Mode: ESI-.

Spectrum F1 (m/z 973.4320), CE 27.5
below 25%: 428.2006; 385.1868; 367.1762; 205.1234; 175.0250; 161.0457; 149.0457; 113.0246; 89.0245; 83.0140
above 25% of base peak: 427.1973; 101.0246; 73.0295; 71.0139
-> Fragments with one fitting formula: 113.0246 C5H5O3-, 101.0246 C4H5O3-, 89.0245 C3H5O3-, 83.0140 C4H3O2-, 73.0295 C3H5O2-, 71.0139 C3H3O2-. No formula scored well. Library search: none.

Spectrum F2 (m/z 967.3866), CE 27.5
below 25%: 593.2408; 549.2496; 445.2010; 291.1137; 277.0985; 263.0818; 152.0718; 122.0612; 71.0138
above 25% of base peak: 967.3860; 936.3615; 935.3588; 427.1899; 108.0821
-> Fragments with one fitting formula: 122.0612 C7H8NO-, 108.0821 C7H10N-, 71.0138 C3H3O2-. No formula scored well. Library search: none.

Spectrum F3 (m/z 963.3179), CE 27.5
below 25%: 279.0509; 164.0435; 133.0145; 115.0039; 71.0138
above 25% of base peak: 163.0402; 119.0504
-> Fragments with one fitting formula: 115.0039 C4H3O4-, 71.0138 C3H3O2-. No formula scored well. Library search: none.

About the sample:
Source given for the study: Carica papaya
Mass spectrometer: Q Exactive
Project: Reference metabolome of Carica papaya, several tissues, redundant spectra removed
